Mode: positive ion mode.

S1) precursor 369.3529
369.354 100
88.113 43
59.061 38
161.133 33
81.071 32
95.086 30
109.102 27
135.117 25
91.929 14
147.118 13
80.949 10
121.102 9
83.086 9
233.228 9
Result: Best ion formula, uncertain: C27H45+. Likely class: Steroids and steroid derivatives. Eluted at 18.0 min.
Annotated peaks: m/z 81.071 C6H9+ | m/z 83.086 C6H11+ | m/z 95.086 C7H11+ | m/z 109.102 C8H13+ | m/z 121.102 C9H13+ | m/z 135.117 C10H15+ | m/z 147.118 C11H15+ | m/z 161.133 C12H17+ | m/z 233.228 C17H29+ (C10H16 lost) | m/z 369.354 C27H45+ precursor

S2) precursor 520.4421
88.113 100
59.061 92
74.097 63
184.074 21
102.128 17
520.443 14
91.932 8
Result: Small ions: 102.128 C6H16N+, 88.113 C5H14N+, 74.097 C4H12N+, 59.061 C2H7N2+. Eluted at 17.9 min.

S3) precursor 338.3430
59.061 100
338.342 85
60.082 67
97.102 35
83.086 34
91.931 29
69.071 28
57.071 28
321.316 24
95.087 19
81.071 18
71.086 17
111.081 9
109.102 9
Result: Likely formula C22H43NO ([M+H]+, ion C22H44NO+). Eluted at 18.0 min.
Annotated peaks: m/z 57.071 C4H9+ | m/z 60.082 C3H10N+ | m/z 69.071 C5H9+ | m/z 71.086 C5H11+ | m/z 81.071 C6H9+ | m/z 83.086 C6H11+ | m/z 95.087 C7H11+ | m/z 97.102 C7H13+ | m/z 109.102 C8H13+ | m/z 111.081 C7H11O+ | m/z 321.316 C22H41O+ (NH3 lost) | m/z 338.342 C22H44NO+ precursor

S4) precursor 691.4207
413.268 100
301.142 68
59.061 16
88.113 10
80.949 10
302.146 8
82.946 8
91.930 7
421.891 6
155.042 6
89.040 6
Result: Likely formula C40H60O8 ([M+Na]+, ion C40H60NaO8+). This scan alone may not settle the call. Eluted at 18.0 min.
Annotated peaks: m/z 89.040 C7H5+ | m/z 301.142 C16H22NaO4+ | m/z 413.268 C24H38NaO4+
Ranked candidates for C40H60O8 [M+Na]+: CCC(C)C(=O)c1c(O)c(CC=C(C)C)c(O)c(C(CCCCC(C)C)c2c(O)c(CC=C(C)C)c(O)c(C(O)C(C)CC)c2O)c1O (in silico), p=13% | none of these, p=87%

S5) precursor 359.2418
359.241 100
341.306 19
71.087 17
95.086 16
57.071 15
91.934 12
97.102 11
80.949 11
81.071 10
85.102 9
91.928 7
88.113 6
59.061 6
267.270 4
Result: Likely formula C17H36O6 ([M+Na]+, ion C17H36NaO6+). Likely class: Organooxygen compounds. This ion alone may not settle the call. Eluted at 18.0 min.
Annotated peaks: m/z 57.071 C4H9+ | m/z 71.087 C5H11+ | m/z 81.071 C6H9+ | m/z 85.102 C6H13+ | m/z 95.086 C7H11+ | m/z 97.102 C7H13+ | m/z 359.241 C17H36NaO6+ precursor

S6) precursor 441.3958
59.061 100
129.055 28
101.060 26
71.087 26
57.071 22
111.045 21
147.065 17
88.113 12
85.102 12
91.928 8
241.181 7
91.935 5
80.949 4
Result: Likely formula C27H52O4 ([M+H]+, ion C27H53O4+). Likely class: Fatty Acyls. Eluted at 17.8 min.
Annotated peaks: m/z 57.071 C4H9+ | m/z 71.087 C5H11+ | m/z 85.102 C6H13+ | m/z 101.060 C5H9O2+ | m/z 111.045 C6H7O2+ | m/z 129.055 C6H9O3+ | m/z 147.065 C6H11O4+ | m/z 241.181 C14H25O3+
Ranked candidates for C27H52O4 [M+H]+: CCCCCCCCCCCCCOC(=O)CCCCC(=O)OCCCCCCCC (in silico), p=14% | none of these, p=86%

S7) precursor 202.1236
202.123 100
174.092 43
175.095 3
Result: [M+H]+ of C13H15NO; best candidate, uncertain: 6-ethoxy-2,4-dimethylquinoline, CCOc1ccc2nc(C)cc(C)c2c1. Eluted at 17.9 min.
Annotated peaks: m/z 174.092 C11H12NO+ (C2H4 lost) | m/z 202.123 C13H16NO+ precursor
Ranked candidates for C13H15NO [M+H]+: 6-ethoxy-2,4-dimethylquinoline, CCOc1ccc2nc(C)cc(C)c2c1, p=66% | none of these, p=34%

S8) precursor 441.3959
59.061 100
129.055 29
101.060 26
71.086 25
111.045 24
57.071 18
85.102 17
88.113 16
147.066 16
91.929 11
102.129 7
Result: Likely formula C27H52O4 ([M+H]+, ion C27H53O4+). Likely class: Fatty Acyls. Eluted at 18.0 min.
Annotated peaks: m/z 57.071 C4H9+ | m/z 71.086 C5H11+ | m/z 85.102 C6H13+ | m/z 101.060 C5H9O2+ | m/z 111.045 C6H7O2+ | m/z 129.055 C6H9O3+ | m/z 147.066 C6H11O4+
Ranked candidates for C27H52O4 [M+H]+: CCCCCCCCCCCCCOC(=O)CCCCC(=O)OCCCCCCCC (in silico), p=14% | none of these, p=86%

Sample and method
Organism or sample type: Homo sapiens
Mass spectrometer: Q-Exactive
Preparation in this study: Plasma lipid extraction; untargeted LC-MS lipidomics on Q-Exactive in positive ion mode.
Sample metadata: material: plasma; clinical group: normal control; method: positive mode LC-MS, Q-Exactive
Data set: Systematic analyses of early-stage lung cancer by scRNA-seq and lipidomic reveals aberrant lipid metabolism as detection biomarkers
